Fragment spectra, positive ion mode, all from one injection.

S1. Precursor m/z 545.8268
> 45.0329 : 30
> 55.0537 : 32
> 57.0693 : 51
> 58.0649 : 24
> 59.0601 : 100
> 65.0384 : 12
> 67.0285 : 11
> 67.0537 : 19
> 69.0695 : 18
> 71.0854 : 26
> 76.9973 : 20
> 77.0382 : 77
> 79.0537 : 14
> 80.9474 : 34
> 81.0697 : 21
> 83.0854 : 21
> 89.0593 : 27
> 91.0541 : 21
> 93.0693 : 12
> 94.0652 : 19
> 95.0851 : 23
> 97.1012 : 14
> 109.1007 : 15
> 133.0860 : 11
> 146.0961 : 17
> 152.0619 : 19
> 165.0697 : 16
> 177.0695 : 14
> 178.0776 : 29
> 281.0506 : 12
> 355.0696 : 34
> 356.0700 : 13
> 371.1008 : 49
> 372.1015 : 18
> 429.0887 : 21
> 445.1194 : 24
Fragments with one fitting formula: 133.0860 C6H13O3+, 97.1012 C7H13+, 95.0851 C7H11+, 94.0652 C6H8N+, 91.0541 C7H7+, 83.0854 C6H11+, 81.0697 C6H9+, 77.0382 C6H5+, 71.0854 C5H11+, 65.0384 C5H5+, 59.0601 C2H7N2+, 58.0649 C3H8N+. Retention 19.7 min.

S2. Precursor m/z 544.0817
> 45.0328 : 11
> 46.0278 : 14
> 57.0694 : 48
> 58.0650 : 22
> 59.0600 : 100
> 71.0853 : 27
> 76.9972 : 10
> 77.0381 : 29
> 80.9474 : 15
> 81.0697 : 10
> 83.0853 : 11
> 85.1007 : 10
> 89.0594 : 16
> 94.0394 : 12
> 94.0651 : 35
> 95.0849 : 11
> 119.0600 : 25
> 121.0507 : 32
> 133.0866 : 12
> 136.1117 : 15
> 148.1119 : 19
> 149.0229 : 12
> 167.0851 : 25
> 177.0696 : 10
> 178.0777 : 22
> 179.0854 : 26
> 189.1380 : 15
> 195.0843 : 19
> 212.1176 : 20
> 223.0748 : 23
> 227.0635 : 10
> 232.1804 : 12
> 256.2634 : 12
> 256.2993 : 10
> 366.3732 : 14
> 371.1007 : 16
Fragments with one fitting formula: 148.1119 C10H14N+, 136.1117 C9H14N+, 119.0600 C7H7N2+, 94.0651 C6H8N+, 89.0594 C4H9O2+, 83.0853 C6H11+, 81.0697 C6H9+, 71.0853 C5H11+, 59.0600 C2H7N2+, 58.0650 C3H8N+. Retention 19.7 min.

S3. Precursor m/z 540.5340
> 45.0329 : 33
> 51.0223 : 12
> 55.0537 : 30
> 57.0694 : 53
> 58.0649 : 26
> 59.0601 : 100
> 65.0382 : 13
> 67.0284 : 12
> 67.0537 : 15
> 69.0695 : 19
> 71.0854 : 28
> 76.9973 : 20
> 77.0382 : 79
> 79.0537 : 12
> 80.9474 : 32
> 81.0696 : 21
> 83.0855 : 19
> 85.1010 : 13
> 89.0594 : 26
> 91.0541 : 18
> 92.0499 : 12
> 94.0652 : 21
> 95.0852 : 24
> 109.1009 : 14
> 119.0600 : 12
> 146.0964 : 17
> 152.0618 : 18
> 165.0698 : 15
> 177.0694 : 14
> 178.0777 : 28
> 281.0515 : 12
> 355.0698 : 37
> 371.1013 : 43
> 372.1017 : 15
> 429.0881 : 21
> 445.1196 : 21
Fragments with one fitting formula: 119.0600 C7H7N2+, 109.1009 C8H13+, 95.0852 C7H11+, 94.0652 C6H8N+, 92.0499 C6H6N+, 91.0541 C7H7+, 89.0594 C4H9O2+, 85.1010 C6H13+, 83.0855 C6H11+, 81.0696 C6H9+, 77.0382 C6H5+, 71.0854 C5H11+, 69.0695 C5H9+, 65.0382 C5H5+, 59.0601 C2H7N2+, 58.0649 C3H8N+. Retention 19.8 min.

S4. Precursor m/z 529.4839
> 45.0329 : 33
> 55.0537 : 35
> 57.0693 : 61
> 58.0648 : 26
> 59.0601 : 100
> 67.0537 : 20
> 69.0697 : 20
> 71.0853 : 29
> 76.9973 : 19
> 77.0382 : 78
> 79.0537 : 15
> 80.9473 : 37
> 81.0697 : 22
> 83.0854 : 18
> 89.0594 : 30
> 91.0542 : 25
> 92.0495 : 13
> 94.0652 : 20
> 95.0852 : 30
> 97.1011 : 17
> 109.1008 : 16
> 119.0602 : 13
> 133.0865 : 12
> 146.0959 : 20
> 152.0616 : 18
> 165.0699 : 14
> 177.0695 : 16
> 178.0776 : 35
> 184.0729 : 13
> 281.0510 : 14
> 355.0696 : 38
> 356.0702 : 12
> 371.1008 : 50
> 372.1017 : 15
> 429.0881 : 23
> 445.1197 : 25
Fragments with one fitting formula: 133.0865 C6H13O3+, 119.0602 C7H7N2+, 109.1008 C8H13+, 97.1011 C7H13+, 95.0852 C7H11+, 94.0652 C6H8N+, 92.0495 C6H6N+, 91.0542 C7H7+, 89.0594 C4H9O2+, 83.0854 C6H11+, 81.0697 C6H9+, 77.0382 C6H5+, 71.0853 C5H11+, 69.0697 C5H9+, 59.0601 C2H7N2+, 58.0648 C3H8N+. Retention 19.7 min.

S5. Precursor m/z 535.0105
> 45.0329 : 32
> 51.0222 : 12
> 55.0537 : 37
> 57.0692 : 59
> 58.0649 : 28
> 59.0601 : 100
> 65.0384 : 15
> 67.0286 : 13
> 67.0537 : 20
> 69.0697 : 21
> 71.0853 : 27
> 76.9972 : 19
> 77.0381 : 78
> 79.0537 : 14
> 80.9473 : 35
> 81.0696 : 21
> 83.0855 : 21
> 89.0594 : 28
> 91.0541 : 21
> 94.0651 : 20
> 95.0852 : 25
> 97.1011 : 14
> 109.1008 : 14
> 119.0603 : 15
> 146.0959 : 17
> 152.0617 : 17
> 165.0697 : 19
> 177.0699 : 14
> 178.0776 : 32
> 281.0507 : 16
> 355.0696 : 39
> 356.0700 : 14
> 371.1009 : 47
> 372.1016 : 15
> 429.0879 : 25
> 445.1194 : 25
Fragments with one fitting formula: 119.0603 C7H7N2+, 109.1008 C8H13+, 97.1011 C7H13+, 95.0852 C7H11+, 94.0651 C6H8N+, 91.0541 C7H7+, 89.0594 C4H9O2+, 83.0855 C6H11+, 81.0696 C6H9+, 71.0853 C5H11+, 69.0697 C5H9+, 65.0384 C5H5+, 59.0601 C2H7N2+, 58.0649 C3H8N+. Retention 19.7 min.

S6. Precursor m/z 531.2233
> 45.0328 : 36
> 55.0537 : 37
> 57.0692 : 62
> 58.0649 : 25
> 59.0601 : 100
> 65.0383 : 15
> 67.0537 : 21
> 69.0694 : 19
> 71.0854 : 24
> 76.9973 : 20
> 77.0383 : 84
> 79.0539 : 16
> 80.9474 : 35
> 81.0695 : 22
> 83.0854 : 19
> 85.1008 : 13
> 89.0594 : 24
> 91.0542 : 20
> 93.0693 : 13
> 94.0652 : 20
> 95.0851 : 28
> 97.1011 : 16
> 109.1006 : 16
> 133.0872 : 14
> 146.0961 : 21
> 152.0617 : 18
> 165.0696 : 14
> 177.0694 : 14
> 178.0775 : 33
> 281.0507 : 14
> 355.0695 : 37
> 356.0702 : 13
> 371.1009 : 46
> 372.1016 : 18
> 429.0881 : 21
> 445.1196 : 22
Fragments with one fitting formula: 97.1011 C7H13+, 95.0851 C7H11+, 94.0652 C6H8N+, 91.0542 C7H7+, 89.0594 C4H9O2+, 85.1008 C6H13+, 83.0854 C6H11+, 81.0695 C6H9+, 79.0539 C6H7+, 77.0383 C6H5+, 71.0854 C5H11+, 65.0383 C5H5+, 59.0601 C2H7N2+, 58.0649 C3H8N+. Retention 19.7 min.

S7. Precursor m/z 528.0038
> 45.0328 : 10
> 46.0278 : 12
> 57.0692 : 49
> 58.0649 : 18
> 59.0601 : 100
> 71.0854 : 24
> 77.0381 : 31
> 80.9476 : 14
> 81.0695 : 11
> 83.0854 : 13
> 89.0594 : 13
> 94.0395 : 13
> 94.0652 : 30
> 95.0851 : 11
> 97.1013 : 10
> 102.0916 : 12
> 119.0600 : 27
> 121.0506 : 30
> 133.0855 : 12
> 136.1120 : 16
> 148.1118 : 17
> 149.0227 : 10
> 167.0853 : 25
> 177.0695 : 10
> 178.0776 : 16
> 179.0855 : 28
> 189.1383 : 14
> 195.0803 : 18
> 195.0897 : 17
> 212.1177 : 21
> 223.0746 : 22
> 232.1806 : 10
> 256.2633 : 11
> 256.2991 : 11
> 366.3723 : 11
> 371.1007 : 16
Fragments with one fitting formula: 148.1118 C10H14N+, 136.1120 C9H14N+, 119.0600 C7H7N2+, 102.0916 C5H12NO+, 97.1013 C7H13+, 94.0652 C6H8N+, 89.0594 C4H9O2+, 83.0854 C6H11+, 81.0695 C6H9+, 71.0854 C5H11+, 59.0601 C2H7N2+, 58.0649 C3H8N+. Retention 19.7 min.

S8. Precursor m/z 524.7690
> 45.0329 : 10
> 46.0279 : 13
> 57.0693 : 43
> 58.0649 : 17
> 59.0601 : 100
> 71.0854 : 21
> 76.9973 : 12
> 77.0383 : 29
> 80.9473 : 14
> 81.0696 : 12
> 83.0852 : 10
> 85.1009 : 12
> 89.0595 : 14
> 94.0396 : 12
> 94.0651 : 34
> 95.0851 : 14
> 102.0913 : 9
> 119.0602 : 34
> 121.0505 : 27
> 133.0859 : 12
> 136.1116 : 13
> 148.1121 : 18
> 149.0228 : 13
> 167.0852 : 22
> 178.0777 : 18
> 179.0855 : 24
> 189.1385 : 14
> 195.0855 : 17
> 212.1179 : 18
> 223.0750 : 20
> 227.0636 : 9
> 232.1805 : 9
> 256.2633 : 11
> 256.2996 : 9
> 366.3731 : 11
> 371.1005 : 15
Fragments with one fitting formula: 148.1121 C10H14N+, 133.0859 C6H13O3+, 119.0602 C7H7N2+, 102.0913 C5H12NO+, 94.0651 C6H8N+, 94.0396 C4H4N3+, 89.0595 C4H9O2+, 85.1009 C6H13+, 83.0852 C6H11+, 81.0696 C6H9+, 77.0383 C6H5+, 71.0854 C5H11+, 59.0601 C2H7N2+, 58.0649 C3H8N+. Retention 19.7 min.

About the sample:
Source given for the study: Water
Material: drinking water passive sampler extract
Method: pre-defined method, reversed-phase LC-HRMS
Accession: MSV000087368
